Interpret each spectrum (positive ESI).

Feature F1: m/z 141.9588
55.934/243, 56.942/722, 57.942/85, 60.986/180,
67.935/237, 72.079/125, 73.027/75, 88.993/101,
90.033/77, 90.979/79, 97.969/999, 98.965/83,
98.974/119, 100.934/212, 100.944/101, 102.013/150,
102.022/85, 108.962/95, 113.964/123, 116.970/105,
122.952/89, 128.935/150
Reads as inorganic or metal-containing ion. RT 27.9 min.

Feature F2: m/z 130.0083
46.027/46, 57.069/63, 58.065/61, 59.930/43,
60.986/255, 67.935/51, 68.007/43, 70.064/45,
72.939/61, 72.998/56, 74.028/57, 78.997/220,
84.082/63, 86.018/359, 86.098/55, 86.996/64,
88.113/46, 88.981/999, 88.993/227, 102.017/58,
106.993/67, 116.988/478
Neutral losses: CO2 to 86.018. RT 27.9 min.

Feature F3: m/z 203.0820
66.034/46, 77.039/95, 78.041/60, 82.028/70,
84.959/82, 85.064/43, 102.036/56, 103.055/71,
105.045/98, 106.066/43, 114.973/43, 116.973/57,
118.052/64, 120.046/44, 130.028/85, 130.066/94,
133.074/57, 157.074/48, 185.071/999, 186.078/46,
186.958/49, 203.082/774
[M+H]+ of C11H10N2O2; best candidate, uncertain: Vasicinone, O=c1c2ccccc2nc2n1CCC2O. Likely class: Diazanaphthalenes. RT 27.9 min.
Assigned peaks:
  203.082 = C11H11N2O2+ (precursor)
  185.071 = C11H9N2O+ (H2O lost)
  106.066 = C7H8N+ (C4H3NO2 lost)
  105.045 = C6H5N2+ (C5H6O2 lost)
  103.055 = C8H7+
  82.028 = C4H4NO+
  77.039 = C6H5+
  66.034 = C4H4N+
Structure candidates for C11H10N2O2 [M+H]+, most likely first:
  Vasicinone, O=c1c2ccccc2nc2n1CCC2O, p=58%
  not listed, p=42%

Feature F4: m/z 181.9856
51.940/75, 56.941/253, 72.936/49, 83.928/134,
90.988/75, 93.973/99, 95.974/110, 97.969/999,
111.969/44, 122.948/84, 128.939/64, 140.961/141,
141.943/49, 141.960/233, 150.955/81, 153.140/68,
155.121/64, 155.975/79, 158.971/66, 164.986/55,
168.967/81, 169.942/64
Reads as inorganic or metal-containing ion. RT 27.9 min.

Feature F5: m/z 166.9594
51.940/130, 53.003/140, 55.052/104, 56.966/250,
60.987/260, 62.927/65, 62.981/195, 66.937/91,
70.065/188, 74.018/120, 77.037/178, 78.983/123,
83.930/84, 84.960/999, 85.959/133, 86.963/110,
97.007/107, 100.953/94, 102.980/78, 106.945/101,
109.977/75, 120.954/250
Reads as inorganic or metal-containing ion. RT 28.1 min.

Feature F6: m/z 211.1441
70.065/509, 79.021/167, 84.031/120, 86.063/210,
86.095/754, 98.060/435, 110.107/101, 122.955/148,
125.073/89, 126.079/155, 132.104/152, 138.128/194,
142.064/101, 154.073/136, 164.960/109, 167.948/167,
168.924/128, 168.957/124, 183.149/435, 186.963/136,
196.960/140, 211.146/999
Neutral losses: CO to 183.149. By mass alone: 138.128 C9H16N+, 98.060 C5H8NO+, 70.065 C4H8N+. RT 28.6 min.

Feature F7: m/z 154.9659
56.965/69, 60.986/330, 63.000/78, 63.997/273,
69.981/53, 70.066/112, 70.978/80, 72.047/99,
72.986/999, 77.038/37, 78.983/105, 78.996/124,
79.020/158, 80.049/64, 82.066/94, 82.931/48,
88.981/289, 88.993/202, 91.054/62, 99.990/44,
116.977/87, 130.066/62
Not annotated. RT 28.6 min.

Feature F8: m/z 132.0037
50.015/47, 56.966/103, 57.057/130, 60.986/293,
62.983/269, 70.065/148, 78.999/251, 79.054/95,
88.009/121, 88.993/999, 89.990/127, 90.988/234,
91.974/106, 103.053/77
No annotation. RT 28.8 min.

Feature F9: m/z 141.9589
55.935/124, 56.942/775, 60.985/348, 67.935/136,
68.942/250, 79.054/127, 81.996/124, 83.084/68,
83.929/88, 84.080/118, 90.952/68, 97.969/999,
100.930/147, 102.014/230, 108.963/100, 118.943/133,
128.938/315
Reads as inorganic or metal-containing ion. RT 28.8 min.

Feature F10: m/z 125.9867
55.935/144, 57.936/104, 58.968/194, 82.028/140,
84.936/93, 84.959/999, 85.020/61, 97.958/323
Reads as inorganic or metal-containing ion. RT 28.8 min.

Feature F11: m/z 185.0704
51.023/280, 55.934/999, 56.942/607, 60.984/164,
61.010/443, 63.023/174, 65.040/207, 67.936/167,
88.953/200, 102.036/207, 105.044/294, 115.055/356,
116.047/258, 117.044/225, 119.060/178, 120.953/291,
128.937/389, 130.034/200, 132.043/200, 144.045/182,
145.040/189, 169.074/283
By mass alone: 119.060 C7H7N2+, 115.055 C9H7+, 63.023 C5H3+, 51.023 C4H3+. RT 28.9 min.

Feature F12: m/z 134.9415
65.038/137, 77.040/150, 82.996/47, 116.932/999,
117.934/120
Neutral losses: H2O to 116.932. RT 29.0 min.

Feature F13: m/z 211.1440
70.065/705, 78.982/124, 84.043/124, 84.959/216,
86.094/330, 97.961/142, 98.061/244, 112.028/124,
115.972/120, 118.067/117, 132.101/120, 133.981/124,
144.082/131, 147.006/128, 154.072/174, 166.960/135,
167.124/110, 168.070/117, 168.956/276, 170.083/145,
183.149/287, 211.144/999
[M+H]+ of C11H18N2O2; a weak lead is Cyclo(proline-leucine), CC(C)CC1NC(=O)C2CCCN2C1=O or something close to it. RT 29.4 min.

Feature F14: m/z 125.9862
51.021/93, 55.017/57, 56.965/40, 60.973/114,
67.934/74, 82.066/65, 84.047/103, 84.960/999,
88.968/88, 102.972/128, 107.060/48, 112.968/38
Reads as inorganic or metal-containing ion. RT 29.4 min.

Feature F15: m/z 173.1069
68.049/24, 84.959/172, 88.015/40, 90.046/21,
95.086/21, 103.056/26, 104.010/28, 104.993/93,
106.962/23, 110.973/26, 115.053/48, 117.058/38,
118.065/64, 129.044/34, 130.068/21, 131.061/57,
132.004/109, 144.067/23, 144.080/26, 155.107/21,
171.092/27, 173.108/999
Tentative composition C11H13N2+. This scan alone may not settle the call. RT 29.5 min.

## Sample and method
Organism or sample type: Pseudomonas aeruginosa
Acquired on: timsTOF Pro
Preparation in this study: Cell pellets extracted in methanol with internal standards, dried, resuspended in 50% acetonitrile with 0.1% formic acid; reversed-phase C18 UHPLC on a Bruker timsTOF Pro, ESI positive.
This injection: extract: methanol; medium: LB medium; strain: isolate ESP046; material: bacterial cell pellet; method: reversed-phase C18 LC-MS, ESI positive, timsTOF Pro; time: grown to OD600 about 2
Title: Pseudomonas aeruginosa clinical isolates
